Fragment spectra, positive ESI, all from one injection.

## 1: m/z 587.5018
strong (>30%): 587.5015 [C36H68NaO4+ precursor]
medium (5-30%): 305.2474 [C20H33O2+]
weak (<5%): 329.3048 [C20H41O3+]
Annotation: The ion is C36H68NaO4+. A better scan would help confirm this. tR 9.6 min.

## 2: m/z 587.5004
strong (>30%): 587.5010 [C36H68NaO4+ precursor]
weak (<5%): 305.2438 [C18H34NaO2+] 306.2509
Annotation: Best ion formula, uncertain: C36H68NaO4+. tR 9.6 min.

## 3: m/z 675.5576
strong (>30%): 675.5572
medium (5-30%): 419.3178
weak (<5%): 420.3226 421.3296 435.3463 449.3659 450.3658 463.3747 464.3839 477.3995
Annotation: Best ion formula, uncertain: C42H75O6+. A better scan would help confirm this. tR 9.7 min.

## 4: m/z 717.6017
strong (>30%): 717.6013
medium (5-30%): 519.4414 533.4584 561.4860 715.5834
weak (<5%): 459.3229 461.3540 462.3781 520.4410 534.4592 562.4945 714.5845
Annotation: Best ion formula, uncertain: C43H82NaO6+. A better scan would help confirm this. tR 9.9 min.

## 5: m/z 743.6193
strong (>30%): 743.6207 [C47H83O6+ precursor]
medium (5-30%): 197.0852 487.3770 [C31H51O4+] 488.3790 559.4706 [C36H63O4+ loss of C11H20O2] 560.4703 741.4402
Annotation: Best ion formula, uncertain: C47H83O6+. tR 10.1 min.
Ranked candidates for C47H82O6 [M+H]+: CCCCCCCCCCCCCCCC(=O)OCC(COC(=O)CCCCCCCCCCCCCCC)OCc1ccc(C(=O)C(C)(C)C)cc1 (0.24) | CCCCCCCCCCCCCCCC(=O)OCC(COCc1ccc(C(=O)C(C)(C)C)cc1)OC(=O)CCCCCCCCCCCCCCC (0.12) | something else (0.64)

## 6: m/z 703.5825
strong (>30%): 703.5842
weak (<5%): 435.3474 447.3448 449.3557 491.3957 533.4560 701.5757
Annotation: Best ion formula, uncertain: C42H80NaO6+. tR 10.1 min.

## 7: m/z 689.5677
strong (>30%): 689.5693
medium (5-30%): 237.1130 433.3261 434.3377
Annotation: Best ion formula, uncertain: C41H78NaO6+. A better scan would help confirm this. tR 10.2 min.

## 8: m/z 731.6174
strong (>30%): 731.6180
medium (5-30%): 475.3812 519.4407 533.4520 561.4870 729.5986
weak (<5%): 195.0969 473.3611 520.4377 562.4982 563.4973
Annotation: Best ion formula, uncertain: C44H84NaO6+. tR 10.4 min.

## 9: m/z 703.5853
strong (>30%): 703.5835 [C42H80NaO6+ precursor]
medium (5-30%): 447.3435 [C26H48NaO4+] 448.3505
weak (<5%): 386.3508 435.3470 [C27H47O4+] 449.3629 [C28H49O4+] 463.3835 491.4062 [C29H56NaO4+]
Annotation: Ion C42H80NaO6+, likely [M+Na]+ of C42H80O6; structure open. Class: Glycerolipids. tR 10.8 min.

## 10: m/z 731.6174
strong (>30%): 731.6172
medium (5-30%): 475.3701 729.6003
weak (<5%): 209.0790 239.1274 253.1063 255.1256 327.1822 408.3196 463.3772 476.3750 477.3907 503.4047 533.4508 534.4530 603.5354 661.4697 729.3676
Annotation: The ion is C44H84NaO6+. tR 11.0 min.

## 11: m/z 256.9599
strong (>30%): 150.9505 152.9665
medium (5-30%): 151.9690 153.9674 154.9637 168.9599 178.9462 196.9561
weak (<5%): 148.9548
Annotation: Likely inorganic or metal-containing ion. tR 11.3 min.

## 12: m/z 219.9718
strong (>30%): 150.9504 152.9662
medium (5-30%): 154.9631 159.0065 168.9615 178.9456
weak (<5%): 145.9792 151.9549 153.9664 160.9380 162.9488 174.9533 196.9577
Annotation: Likely inorganic or metal-containing ion. tR 11.3 min.

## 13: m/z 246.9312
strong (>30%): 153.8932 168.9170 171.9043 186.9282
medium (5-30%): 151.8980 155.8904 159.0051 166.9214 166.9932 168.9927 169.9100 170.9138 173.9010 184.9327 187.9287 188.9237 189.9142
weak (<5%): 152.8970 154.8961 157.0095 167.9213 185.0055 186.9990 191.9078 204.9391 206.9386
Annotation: Likely inorganic or metal-containing ion. tR 11.3 min.

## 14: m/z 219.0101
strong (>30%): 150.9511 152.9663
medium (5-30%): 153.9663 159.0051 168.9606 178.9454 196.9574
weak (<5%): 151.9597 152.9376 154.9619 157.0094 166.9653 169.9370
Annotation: Likely inorganic or metal-containing ion. tR 11.3 min.

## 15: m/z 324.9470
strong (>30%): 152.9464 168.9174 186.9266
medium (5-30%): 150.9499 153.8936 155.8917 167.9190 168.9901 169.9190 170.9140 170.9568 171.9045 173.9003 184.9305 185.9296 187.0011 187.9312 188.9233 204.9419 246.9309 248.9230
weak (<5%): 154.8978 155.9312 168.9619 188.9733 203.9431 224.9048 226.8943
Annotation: Likely inorganic or metal-containing ion. tR 11.3 min.

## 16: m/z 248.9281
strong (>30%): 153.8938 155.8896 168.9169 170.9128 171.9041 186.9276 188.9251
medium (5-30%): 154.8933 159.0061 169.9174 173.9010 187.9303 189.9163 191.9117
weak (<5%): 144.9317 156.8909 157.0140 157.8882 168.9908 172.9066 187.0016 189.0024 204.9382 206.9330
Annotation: Likely inorganic or metal-containing ion. tR 11.4 min.

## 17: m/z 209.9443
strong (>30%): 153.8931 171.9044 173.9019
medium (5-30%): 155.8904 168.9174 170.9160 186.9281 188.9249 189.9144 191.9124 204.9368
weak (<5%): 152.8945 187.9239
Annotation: Likely inorganic or metal-containing ion. tR 11.4 min.

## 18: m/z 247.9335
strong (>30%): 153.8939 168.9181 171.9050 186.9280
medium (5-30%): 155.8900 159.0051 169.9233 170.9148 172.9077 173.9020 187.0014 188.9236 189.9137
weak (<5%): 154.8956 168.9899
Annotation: Likely inorganic or metal-containing ion. tR 11.7 min.

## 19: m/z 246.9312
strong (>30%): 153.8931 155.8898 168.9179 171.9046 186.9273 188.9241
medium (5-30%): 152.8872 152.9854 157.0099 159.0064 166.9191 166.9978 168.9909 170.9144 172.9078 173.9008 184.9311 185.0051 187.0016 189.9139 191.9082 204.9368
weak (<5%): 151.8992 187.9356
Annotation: Likely inorganic or metal-containing ion. tR 11.9 min.

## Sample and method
MS platform: maXis
Sample metadata: material: synthetic acyl ester mixture with fatty acid C16:0; method: LC-MS/MS, maXis Q-ToF, positive mode; run type: standard
Title: Synthetic mixtures of acyl esters
Keywords: acyl esters, lipid
Repository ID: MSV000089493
